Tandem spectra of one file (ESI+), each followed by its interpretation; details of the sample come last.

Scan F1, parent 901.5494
dominant [over 70%]: 605.2403 [C35H33N4O6+]
major [30 to 70%]: 545.2190 [C33H29N4O4+]
minor [10 to 30%]: 623.2507 [C35H35N4O7+], 499.2129, 573.2144 [C34H29N4O5+]
trace [up to 10%]: 517.2239, 529.2234, 471.2167, 501.2285, 489.2337
Best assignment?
Likely formula C55H72N4O7 ([M+H]+, ion C55H73N4O7+). Retention 853 s.
Chance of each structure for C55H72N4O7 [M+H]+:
  C=Cc1c(C)c2cc3nc(c4c5[nH]c(cc6nc(cc1[nH]2)C(C=O)=C6CC)c(C)c5C(=O)C4(O)C(=O)OC)C(CCC(=O)OCC=C(C)CCCC(C)CCCC(C)CCCC(C)C)C3C, p=0.30
  C=Cc1c(C)c2cc3nc(c4c5[nH]c(cc6nc(cc1[nH]2)C(C=O)=C6CC)c(C)c5C(=O)C4C(=O)OC)C(CCC(=O)OCC=C(C)CCCC(C)CCCC(C)CCCC(C)C)C3(C)O (in silico), p=0.03
  not listed, p=0.67

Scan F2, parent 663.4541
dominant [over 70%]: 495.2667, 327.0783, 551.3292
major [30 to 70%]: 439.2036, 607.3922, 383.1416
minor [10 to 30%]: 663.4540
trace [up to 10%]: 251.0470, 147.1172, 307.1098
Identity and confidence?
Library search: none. Ranked ion formulas (unconfirmed): C42H64O4P+, score 0.62. Top candidate: [M+H]+ of C42H63O4P. Under C42H64O4P+: fragment formulas: 607.3922 C38H56O4P+, 551.3292 C34H48O4P+, 495.2667 C30H40O4P+, 439.2036 C26H32O4P+, 383.1416 C22H24O4P+, 327.0783 C18H16O4P+, 251.0470 C12H12O4P+. Losses from the precursor: C4H8 to 607.3922. Retention 868 s.

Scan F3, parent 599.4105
dominant [over 70%]: 221.1542 [C14H21O2+]
major [30 to 70%]: 165.0914 [C10H13O2+], 599.4102 [precursor]
minor [10 to 30%]: 203.1434 [C14H19O+], 147.0805 [C10H11O+], 247.1697 [C16H23O2+], 119.0858 [C9H11+], 105.0700 [C8H9+], 93.0700 [C7H9+], 157.1016 [C12H13+], 183.1176 [C14H15+], 121.1015 [C9H13+], 107.0859 [C8H11+]
trace [up to 10%]: 171.1175 [C13H15+], 145.1015 [C11H13+], 133.1015 [C10H13+], 287.1996, 159.1163 [C12H15+], 151.0754 [C9H11O2+], 391.2643 [C27H35O2+], 507.3465 [C33H47O4+ (loss of C7H8)], 135.0804 [C9H11O+], 137.0963 [C9H13O+], 181.1226 [C11H17O2+], 185.1330 [C14H17+], 95.0858 [C7H11+], 143.0863 [C11H11+], 123.0808 [C8H11O+], 163.1126 [C11H15O+], 131.0857 [C10H11+], 81.0702 [C6H9+], 169.1015 [C13H13+], 197.1324 [C15H17+], 447.3469 [C28H47O4+], 161.1334 [C12H17+], 207.1383 [C13H19O2+]
What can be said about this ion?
Tentative composition C40H55O4+. Retention 883 s.

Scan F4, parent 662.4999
dominant [over 70%]: 327.0783, 495.2669
major [30 to 70%]: 383.1412, 439.2043, 81.0701 [C6H9+], 551.3278, 93.0700 [C7H9+], 95.0858 [C7H11+], 79.0545 [C6H7+], 109.1015 [C8H13+], 91.0544 [C7H7+], 107.0857 [C8H11+], 105.0701 [C8H9+]
minor [10 to 30%]: 607.3922, 335.2589 [C21H35O3+], 119.0857 [C9H11+], 489.3596 [C30H49O5+], 131.0858 [C10H11+], 121.1016 [C9H13+], 133.1017 [C10H13+], 145.1012 [C11H13+], 135.1170 [C10H15+], 275.1998 [C18H27O2+], 447.3480 [C28H47O4+], 147.1173 [C11H15+]
trace [up to 10%]: 117.0702 [C9H9+], 95.0495 [C6H7O+], 251.0471, 229.1444 [C12H21O4+], 97.1017 [C7H13+], 529.3915, 123.0810 [C8H11O+], 159.1174 [C12H15+], 83.0858 [C6H11+], 123.1172 [C9H15+], 83.0491 [C5H7O+]
Which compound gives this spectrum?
Tentative composition C39H68NO7+. This scan alone may not settle the call. Retention 872 s.

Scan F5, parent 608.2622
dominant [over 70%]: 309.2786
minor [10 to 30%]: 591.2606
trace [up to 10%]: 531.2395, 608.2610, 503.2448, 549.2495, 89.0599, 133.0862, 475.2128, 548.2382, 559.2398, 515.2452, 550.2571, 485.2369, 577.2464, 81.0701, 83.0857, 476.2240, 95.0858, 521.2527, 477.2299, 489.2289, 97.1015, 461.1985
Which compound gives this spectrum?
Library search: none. Formula: undetermined. Low-mass fragments fit 133.0862 C6H13O3+, 89.0599 C4H9O2+. Retention 868 s.

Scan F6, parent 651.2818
dominant [over 70%]: 573.2502 [C35H33N4O4+ (loss of C2H6O3)], 633.2715 [C37H37N4O6+ (loss of H2O)]
minor [10 to 30%]: 559.2346 [C34H31N4O4+ (loss of C3H8O3)], 619.2573 [C36H35N4O6+ (loss of CH4O)], 487.2101, 601.2463 [C36H33N4O5+ (loss of CH6O2)], 517.2239
trace [up to 10%]: 499.2117, 457.2031, 591.2905, 445.2010 [C28H29O5+], 471.2202, 473.1957 [C29H29O6+], 415.1938, 545.2418, 459.2177, 443.1808, 444.1921, 435.2220, 430.2179, 605.2762, 472.2256, 587.2277, 563.2650, 81.0701, 95.0858, 527.2130, 489.2314, 95.0491, 458.2127, 529.2255, 107.0853, 97.0651, 193.1232, 429.2082
Which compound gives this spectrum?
Likely formula C37H38N4O7 ([M+H]+, ion C37H39N4O7+). This scan alone may not settle the call. Retention 876 s.

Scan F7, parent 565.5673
dominant [over 70%]: 310.3102 [C20H40NO+], 282.2791 [C18H36NO+]
major [30 to 70%]: 309.3261 [C20H41N2+], 281.2950 [C18H37N2+]
minor [10 to 30%]: 299.3056 [C18H39N2O+], 327.3370 [C20H43N2O+], 565.5674 [precursor]
trace [up to 10%]: 107.0855
What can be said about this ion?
Likely N-[2-(hexadecanoylamino)ethyl]octadecanamide, CCCCCCCCCCCCCCCCCC(=O)NCCNC(=O)CCCCCCCCCCCCCCC or a close isomer (C36H72N2O2, [M+H]+). Likely class: Fatty Acyls. Retention 851 s.
Chance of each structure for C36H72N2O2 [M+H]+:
  N-[2-(hexadecanoylamino)ethyl]octadecanamide, CCCCCCCCCCCCCCCCCC(=O)NCCNC(=O)CCCCCCCCCCCCCCC, p=0.73
  not listed, p=0.27

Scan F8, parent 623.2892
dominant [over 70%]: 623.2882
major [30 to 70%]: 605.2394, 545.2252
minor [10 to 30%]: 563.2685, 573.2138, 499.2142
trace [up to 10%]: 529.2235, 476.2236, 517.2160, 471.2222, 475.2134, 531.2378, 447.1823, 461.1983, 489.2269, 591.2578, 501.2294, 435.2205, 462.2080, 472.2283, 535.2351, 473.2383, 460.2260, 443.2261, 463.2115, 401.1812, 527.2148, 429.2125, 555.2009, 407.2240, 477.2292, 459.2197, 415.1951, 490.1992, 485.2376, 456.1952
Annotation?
Tentative composition C36H39N4O6+. This scan alone may not settle the call. Retention 863 s.

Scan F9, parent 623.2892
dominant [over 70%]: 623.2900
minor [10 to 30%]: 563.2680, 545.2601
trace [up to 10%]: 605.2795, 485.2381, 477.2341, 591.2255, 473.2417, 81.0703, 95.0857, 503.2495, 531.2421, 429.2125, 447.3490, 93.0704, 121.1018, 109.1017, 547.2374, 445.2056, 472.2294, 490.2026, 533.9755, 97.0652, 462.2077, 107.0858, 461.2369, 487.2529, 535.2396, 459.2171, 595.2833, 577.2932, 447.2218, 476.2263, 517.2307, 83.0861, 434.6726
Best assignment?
Tentative composition C36H39N4O6+. This scan alone may not settle the call. Retention 846 s.

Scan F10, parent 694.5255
dominant [over 70%]: 81.0702 [C6H9+], 569.4202, 93.0700 [C7H9+], 335.2581 [C21H35O3+]
major [30 to 70%]: 79.0546 [C6H7+], 529.3898, 95.0856 [C7H11+], 107.0857 [C8H11+], 109.1014 [C8H13+], 121.1014 [C9H13+], 91.0543 [C7H7+], 105.0703 [C8H9+], 119.0857 [C9H11+], 133.1012 [C10H13+], 275.1992, 131.0858 [C10H11+]
minor [10 to 30%]: 229.1440 [C12H21O4+], 135.1174 [C10H15+], 145.1015 [C11H13+], 117.0702 [C9H9+], 609.4505 [C39H61O5+ (loss of CH11NO3)], 147.1175 [C11H15+], 489.3548, 159.1174 [C12H15+], 71.0495 [C4H7O+], 149.1327 [C11H17+], 83.0858 [C6H11+], 447.3463 [C28H47O4+], 269.1753 [C15H25O4+], 261.2217 [C18H29O+], 97.0648 [C6H9O+], 97.1012 [C7H13+]
trace [up to 10%]: 173.1325 [C13H17+], 173.1184 [C9H17O3+], 161.1324 [C12H17+], 185.1331 [C14H17+]
What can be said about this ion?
The ion is C40H72NO8+. This scan alone may not settle the call. Retention 862 s.

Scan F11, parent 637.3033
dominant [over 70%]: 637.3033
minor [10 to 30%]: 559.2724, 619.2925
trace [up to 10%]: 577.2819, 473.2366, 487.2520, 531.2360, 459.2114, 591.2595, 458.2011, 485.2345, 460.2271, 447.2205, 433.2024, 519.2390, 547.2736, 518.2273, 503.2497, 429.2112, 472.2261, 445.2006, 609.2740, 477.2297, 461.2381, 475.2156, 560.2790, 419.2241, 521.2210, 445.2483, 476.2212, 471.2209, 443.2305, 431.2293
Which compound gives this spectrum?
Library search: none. Ranked ion formulas (unconfirmed): C37H41N4O6+, score 0.09. Losses from the precursor: H2O to 619.2925, C2H4O2 to 577.2819. Retention 865 s.

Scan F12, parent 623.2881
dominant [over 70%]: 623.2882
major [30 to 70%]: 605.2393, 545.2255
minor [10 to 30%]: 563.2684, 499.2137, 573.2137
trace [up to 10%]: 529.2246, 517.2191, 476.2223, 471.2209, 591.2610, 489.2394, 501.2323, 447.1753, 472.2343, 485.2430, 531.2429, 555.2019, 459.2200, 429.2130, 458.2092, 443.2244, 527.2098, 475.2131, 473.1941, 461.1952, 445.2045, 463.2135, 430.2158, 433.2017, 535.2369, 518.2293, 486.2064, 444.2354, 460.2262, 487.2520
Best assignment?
The ion is C36H39N4O6+. This scan alone may not settle the call. Retention 863 s.

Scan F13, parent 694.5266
dominant [over 70%]: 529.3893
major [30 to 70%]: 81.0701 [C6H9+], 93.0700 [C7H9+], 335.2585 [C21H35O3+], 95.0857 [C7H11+], 109.1014 [C8H13+], 79.0545 [C6H7+], 107.0856 [C8H11+]
minor [10 to 30%]: 121.1013 [C9H13+], 91.0544 [C7H7+], 275.2013 [C18H27O2+], 105.0701 [C8H9+], 489.3579 [C30H49O5+], 119.0857 [C9H11+], 133.1011 [C10H13+], 229.1443 [C12H21O4+], 135.1169 [C10H15+], 131.0857 [C10H11+], 159.1174 [C12H15+], 83.0857 [C6H11+], 149.1326 [C11H17+], 145.1018 [C11H13+], 117.0701 [C9H9+], 609.4542 [C39H61O5+ (loss of CH11NO3)], 125.0963 [C8H13O+]
trace [up to 10%]: 97.1014 [C7H13+], 447.3484 [C28H47O4+], 147.1171 [C11H15+], 173.1329 [C13H17+], 161.1328 [C12H17+], 97.0650 [C6H9O+], 173.1174 [C9H17O3+], 227.1285 [C12H19O4+], 349.2381 [C21H33O4+], 95.0494 [C6H7O+], 243.2110 [C18H27+]
Identity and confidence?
Tentative composition C40H72NO8+. This scan alone may not settle the call. Retention 858 s.

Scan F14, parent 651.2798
dominant [over 70%]: 573.2504 [C35H33N4O4+ (loss of C2H6O3)], 633.2720 [C37H37N4O6+ (loss of H2O)]
minor [10 to 30%]: 559.2325, 619.2545 [C36H35N4O6+ (loss of CH4O)], 487.2139, 601.2447 [C36H33N4O5+ (loss of CH6O2)], 517.2233, 591.2928, 545.2535, 499.2153
trace [up to 10%]: 429.2074, 445.2037 [C29H25N4O+], 471.2203, 605.2723, 531.2388, 458.2079 [C27H28N3O4+], 489.2234, 459.2198, 473.1943, 81.0702, 417.2063, 443.1827, 319.2245, 501.2327, 549.2505, 415.1920, 587.2300, 430.2157, 193.1230, 95.0495, 527.2025, 131.0858, 563.2635, 121.1008, 147.1174, 339.3618
Best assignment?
Tentative composition C37H39N4O7+. This scan alone may not settle the call. Retention 877 s.

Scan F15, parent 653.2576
dominant [over 70%]: 566.2523 [C32H38O9+•]
major [30 to 70%]: 593.2372 [C31H38NaO10+ (loss of C2H4O2)], 565.2438
minor [10 to 30%]: 137.0600 [C8H9O2+], 317.2083 [C18H30NaO3+], 621.2718, 295.1900 [C17H27O4+], 551.2293 [C31H35O9+], 589.4484, 607.2527 [C32H40NaO10+ (loss of CH2O2)], 561.2479, 81.0702 [C6H9+], 575.2617 [C32H40NaO8+ (loss of CH2O4)], 635.2576, 277.1801 [C17H25O3+], 313.2737
trace [up to 10%]: 95.0856 [C7H11+], 493.2264, 109.1015 [C8H13+], 625.2684, 503.2456, 121.1013 [C9H13+], 333.2033 [C18H30NaO4+], 507.2422, 133.1012 [C10H13+], 79.0543 [C6H7+], 107.0858 [C8H11+], 115.0873, 373.2371, 547.2310, 123.1170 [C9H15+], 93.0695 [C7H9+], 119.0860 [C9H11+], 517.2277, 519.2373, 83.0859 [C6H11+]
What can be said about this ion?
Tentative composition C33H42NaO12+. Retention 842 s.

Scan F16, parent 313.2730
dominant [over 70%]: 313.2733 [precursor]
major [30 to 70%]: 71.0859 [C5H11+]
minor [10 to 30%]: 95.0857 [C7H11+], 85.1014 [C6H13+], 81.0702 [C6H9+], 109.1013 [C8H13+], 83.0858 [C6H11+]
trace [up to 10%]: 257.2477 [C16H33O2+ (loss of C3H4O)], 123.1168 [C9H15+], 97.1014 [C7H13+], 109.0652 [C7H9O+], 121.1014 [C9H13+], 111.1167 [C8H15+], 123.0808 [C8H11O+], 89.0598, 239.2375 [C16H31O+ (loss of C3H6O2)], 137.1324 [C10H17+], 107.0857 [C8H11+], 181.0831, 93.0699 [C7H9+], 97.0648 [C6H9O+], 169.0859, 119.0855 [C9H11+], 268.1551, 91.0545, 123.0417, 149.1318, 183.0630, 271.1697, 113.0592, 101.0597, 79.0545, 242.9261, 264.8525, 135.1177, 295.2032
What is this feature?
Likely the lipid MG 16:0 (C19H38O4, [M+H-H2O]+). Retention 846 s.

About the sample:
Study organism: Solanum lycopersicum
Mass spectrometer: Q Exactive
Study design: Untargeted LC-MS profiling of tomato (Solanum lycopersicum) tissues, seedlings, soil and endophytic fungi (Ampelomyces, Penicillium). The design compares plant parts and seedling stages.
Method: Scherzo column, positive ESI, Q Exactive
Extract: methanol-water (1:1)
Material: soil
Dataset: Tomato Endophyte Positive Mode
